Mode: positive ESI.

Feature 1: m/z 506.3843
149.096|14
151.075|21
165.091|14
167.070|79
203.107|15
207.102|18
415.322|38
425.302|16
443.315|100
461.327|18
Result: Tentative composition C30H52NO5+. Retention time: 7.5 min.
Assigned peaks: 461.327: C28H45O5+ (loss of C2H7N); 443.315: C28H43O4+ (loss of C2H9NO); 415.322: C27H43O3+ (loss of C3H9NO2); 207.102: C12H15O3+; 203.107: C13H15O2+; 167.070: C9H11O3+; 165.091: C10H13O2+; 151.075: C9H11O2+; 149.096: C10H13O+

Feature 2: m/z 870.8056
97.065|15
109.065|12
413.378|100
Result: Small ions: 109.065 C7H9O+, 97.065 C6H9O+. Retention time: 9.5 min.

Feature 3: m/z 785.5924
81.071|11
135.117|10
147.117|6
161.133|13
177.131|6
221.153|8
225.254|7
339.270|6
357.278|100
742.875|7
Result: Ion formula C48H81O8+; adduct and structure open. Retention time: 5.3 min.

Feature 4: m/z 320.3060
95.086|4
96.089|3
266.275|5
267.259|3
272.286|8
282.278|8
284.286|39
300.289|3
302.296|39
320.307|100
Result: Precursor loses H2O to 302.296, 2 H2O to 284.286, 3 H2O to 266.275. Small ions: 95.086 C7H11+. Retention time: 5.1 min.

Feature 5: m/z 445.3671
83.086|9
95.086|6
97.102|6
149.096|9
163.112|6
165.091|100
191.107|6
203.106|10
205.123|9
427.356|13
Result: Ion C29H49O3+, likely [M+H]+ of C29H48O3; structure open. Retention time: 8.1 min.
Assigned peaks: 205.123: C13H17O2+; 191.107: C12H15O2+; 165.091: C10H13O2+; 163.112: C11H15O+; 149.096: C10H13O+; 97.102: C7H13+; 95.086: C7H11+; 83.086: C6H11+
Structure candidates for C29H48O3 [M+H]+, most likely first: 0.09 Cc1c(C)c2c(c(C)c1O)CC(=O)C(C)(CCCC(C)CCCC(C)CCCC(C)C)O2; 0.07 Cc1c(C)c2c(c(C)c1O)CCC(C)(CCCC(C)CCCC(C)CCCC1(C)CO1)O2 (in silico); 0.03 Cc1c(C)c2c(c(C)c1O)CCC(C)(CCCC(C)CCCC(C)CCC1OC1(C)C)O2 (in silico); 0.81 other

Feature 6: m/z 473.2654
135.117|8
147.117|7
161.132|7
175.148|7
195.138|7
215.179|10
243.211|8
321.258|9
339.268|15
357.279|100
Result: Tentative composition C24H42O7P+. Some main peaks are unassigned, so the spectrum may be mixed. Retention time: 5.2 min.

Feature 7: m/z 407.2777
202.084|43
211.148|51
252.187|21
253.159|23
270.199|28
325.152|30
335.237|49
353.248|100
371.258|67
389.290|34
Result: Ion C24H39O5+, likely [M+H]+ of C24H38O5; structure open. Class: Steroids and steroid derivatives. Retention time: 4.0 min.
Assigned peaks: 353.248: C24H33O2+ (loss of 3 H2O); 335.237: C24H31O+ (loss of H8O4); 270.199: C19H26O+•; 211.148: C16H19+ (loss of C8H20O5)
Structure candidates, most likely first: 0.29 7-Ketodeoxycholic acid, CC(CCC(=O)O)C1CCC2C3C(=O)CC4CC(O)CCC4(C)C3CC(O)C12C as [M+H]+; 0.07 CC(CCC(=O)O)C1C(O)CC2C3C(O)CC4CC(O)CCC4(C)C3CC(O)C21C as [M+H-H2O]+; 0.64 other

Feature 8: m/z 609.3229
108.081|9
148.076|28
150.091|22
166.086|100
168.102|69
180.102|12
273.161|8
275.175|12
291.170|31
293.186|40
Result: Small ions: 150.091 C9H12NO+, 108.081 C7H10N+. Retention time: 4.8 min.

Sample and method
Source: Mus musculus
MS platform: Q Exactive
Material: feces
Time: day 96
Health: healthy
Extract: methanol-water (4:1)
Method: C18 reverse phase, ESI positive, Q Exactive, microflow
Treatment: normal diet (control)
Diet phase: returned to normal diet
Dataset: 09182020 Mouse diet study microflow
Tags: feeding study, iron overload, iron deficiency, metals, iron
